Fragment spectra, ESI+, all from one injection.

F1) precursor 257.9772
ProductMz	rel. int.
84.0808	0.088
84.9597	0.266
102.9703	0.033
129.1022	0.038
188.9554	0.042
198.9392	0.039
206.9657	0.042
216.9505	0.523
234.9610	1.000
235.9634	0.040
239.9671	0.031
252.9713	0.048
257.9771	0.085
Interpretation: Likely inorganic or metal-containing ion. Confidence 0.80. It comes off at 33 s.

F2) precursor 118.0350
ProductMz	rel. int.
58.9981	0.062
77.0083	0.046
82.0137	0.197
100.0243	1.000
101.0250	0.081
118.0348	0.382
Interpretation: Reads as magnesium adduct ion (MgC2H8NO3+). Confidence 0.90. It comes off at 33 s.

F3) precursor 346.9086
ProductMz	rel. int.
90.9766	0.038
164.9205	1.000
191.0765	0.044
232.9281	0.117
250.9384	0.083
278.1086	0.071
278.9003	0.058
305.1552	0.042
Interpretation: Likely inorganic or metal-containing ion. Confidence 0.65. It comes off at 33 s.

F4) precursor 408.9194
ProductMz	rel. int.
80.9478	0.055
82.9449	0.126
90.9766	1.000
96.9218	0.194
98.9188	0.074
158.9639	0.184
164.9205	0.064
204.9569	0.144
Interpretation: Likely inorganic or metal-containing ion. Confidence 0.80. It comes off at 35 s.

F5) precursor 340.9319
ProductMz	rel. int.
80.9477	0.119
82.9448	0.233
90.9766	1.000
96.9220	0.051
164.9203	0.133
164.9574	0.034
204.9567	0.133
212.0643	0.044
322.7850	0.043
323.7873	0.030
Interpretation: Likely inorganic or metal-containing ion. Confidence 0.80. It comes off at 35 s.

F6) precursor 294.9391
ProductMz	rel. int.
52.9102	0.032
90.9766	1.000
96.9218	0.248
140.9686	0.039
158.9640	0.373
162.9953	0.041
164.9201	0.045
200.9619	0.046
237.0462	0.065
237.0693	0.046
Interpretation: Likely inorganic or metal-containing ion. Confidence 0.80. It comes off at 35 s.

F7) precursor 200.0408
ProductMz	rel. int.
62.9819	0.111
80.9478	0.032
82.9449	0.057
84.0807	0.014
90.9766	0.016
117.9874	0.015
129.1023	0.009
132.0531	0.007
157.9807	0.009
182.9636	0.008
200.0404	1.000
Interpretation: Likely inorganic or metal-containing ion. Confidence 0.80. It comes off at 35 s.

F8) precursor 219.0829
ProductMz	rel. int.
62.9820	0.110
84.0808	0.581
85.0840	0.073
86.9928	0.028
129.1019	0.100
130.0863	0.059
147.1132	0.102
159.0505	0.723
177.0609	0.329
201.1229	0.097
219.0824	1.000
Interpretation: No confident match or formula. It comes off at 37 s.

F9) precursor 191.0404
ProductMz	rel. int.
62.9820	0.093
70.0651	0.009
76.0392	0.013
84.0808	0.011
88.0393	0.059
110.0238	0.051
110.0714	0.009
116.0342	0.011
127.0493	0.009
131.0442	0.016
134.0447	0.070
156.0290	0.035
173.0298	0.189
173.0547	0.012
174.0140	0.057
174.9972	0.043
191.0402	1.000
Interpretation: Precursor loses NH3 to 174.0140, H2O to 173.0298. It comes off at 37 s.

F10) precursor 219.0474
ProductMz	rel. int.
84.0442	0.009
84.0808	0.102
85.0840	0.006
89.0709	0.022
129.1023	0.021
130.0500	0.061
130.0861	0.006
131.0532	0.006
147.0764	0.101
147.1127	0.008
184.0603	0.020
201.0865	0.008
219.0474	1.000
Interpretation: By mass alone: 84.0442 C4H6NO+. It comes off at 38 s.

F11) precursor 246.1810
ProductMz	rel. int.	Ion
72.0808	0.481	C4H10N+
84.0445	0.035
84.0808	0.277	C5H10N+
86.0600	0.043	C4H8NO+
101.1073	0.037
129.1021	0.553	C6H13N2O+
130.0862	0.417	C6H12NO2+
147.1127	1.000	C6H15N2O2+
175.1190	0.039
228.1702	0.039
246.1807	0.187	precursor
Interpretation: Tentatively Valyllysine, CC(C)C(N)C(=O)NC(CCCCN)C(=O)O or a related isomer (C11H23N3O3, [M+H]+). Likely class: Carboxylic acids and derivatives. Confidence 0.62. It comes off at 39 s.
Ranked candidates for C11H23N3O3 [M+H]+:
- Valyllysine, CC(C)C(N)C(=O)NC(CCCCN)C(=O)O: 0.62
- not listed: 0.38

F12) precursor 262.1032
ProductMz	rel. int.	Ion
83.0603	0.336	C4H7N2+
84.0444	0.674	C4H6NO+
84.0808	0.201	C5H10N+
88.0393	0.245	C3H6NO2+
101.0709	0.183	C4H9N2O+
102.0549	0.046	C4H8NO2+
116.0341	0.100	C4H6NO3+
129.0658	0.049	C5H9N2O2+
129.1023	0.059	C6H13N2O+
130.0499	0.167	C5H8NO3+
133.0607	0.237	C4H9N2O3+
134.0447	1.000	C4H8NO4+
147.0763	0.112	C5H11N2O3+
181.0610	0.176	C8H9N2O3+
182.0443	0.073	C8H8NO4+
185.0556	0.219	C7H9N2O4+
199.0715	0.143	C8H11N2O4+
209.0552	0.065	C9H9N2O4+
226.0828	0.052	C9H12N3O4+
227.0661	0.408	C9H11N2O5+
244.0926	0.787	C9H14N3O5+
245.0763	0.331	C9H13N2O6+
Interpretation: Tentatively Gln-Asp, NC(=O)CCC(N)C(=O)NC(CC(=O)O)C(=O)O or a related isomer (C9H15N3O6, [M+H]+). Likely class: Carboxylic acids and derivatives. Confidence 0.51. It comes off at 39 s.
Ranked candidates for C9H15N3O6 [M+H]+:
- Gln-Asp, NC(=O)CCC(N)C(=O)NC(CC(=O)O)C(=O)O: 0.51
- aspartylglutamine, NC(=O)CCC(NC(=O)C(N)CC(=O)O)C(=O)O: 0.04
- glu-asn, NC(=O)CC(NC(=O)C(N)CCC(=O)O)C(=O)O: 0.03
- not listed: 0.42

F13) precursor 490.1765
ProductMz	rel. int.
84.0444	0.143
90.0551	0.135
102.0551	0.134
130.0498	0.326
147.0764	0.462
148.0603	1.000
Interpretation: Reads as magnesium adduct ion (MgC17H30N4O11+). Confidence 0.56. It comes off at 39 s.

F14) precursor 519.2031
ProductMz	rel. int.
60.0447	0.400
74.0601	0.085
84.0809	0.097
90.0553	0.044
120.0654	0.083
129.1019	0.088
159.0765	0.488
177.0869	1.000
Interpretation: By mass alone: 159.0765 C6H11N2O3+, 129.1019 C6H13N2O+, 120.0654 C4H10NO3+, 84.0809 C5H10N+, 74.0601 C3H8NO+, 60.0447 C2H6NO+. It comes off at 40 s.

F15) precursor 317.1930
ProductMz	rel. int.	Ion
70.0652	0.576	C4H8N+
72.0808	0.118	C4H10N+
84.0444	0.069	C4H6NO+
84.0808	0.569	C5H10N+
86.0600	0.402	C4H8NO+
86.0964	0.432	C5H12N+
129.1021	1.000	C6H13N2O+
130.0498	0.090	C5H8NO3+
130.0862	0.098	C6H12NO2+
133.0607	0.233	C4H9N2O3+
143.0815	0.120	C6H11N2O2+
143.1178	0.160	C7H15N2O+
147.0763	0.070	C5H11N2O3+
147.1126	0.131	C6H15N2O2+
157.1335	0.150	C8H17N2O+
171.0763	0.135	C7H11N2O3+
171.1125	0.071	C8H15N2O2+
187.0712	0.101	C7H11N2O4+
203.1019	0.063	C8H15N2O4+
204.0979	0.116	C7H14N3O4+
204.1340	0.119	C8H18N3O3+
283.0924	0.062
Interpretation: C12H25N6O4+; most likely C12H24N6O4 as [M+H]+. No structure assigned. A better scan would help confirm this. Confidence 0.91. It comes off at 41 s.

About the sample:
Organism listed for the study: Mammalia
Acquired on: Q Exactive
Preparation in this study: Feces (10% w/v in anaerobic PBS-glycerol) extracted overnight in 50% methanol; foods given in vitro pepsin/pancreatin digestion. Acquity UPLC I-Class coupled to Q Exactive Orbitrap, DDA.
Method: LC-MS/MS, Q Exactive, DDA
Material: in vitro digested food
Extract: 50% methanol
Study: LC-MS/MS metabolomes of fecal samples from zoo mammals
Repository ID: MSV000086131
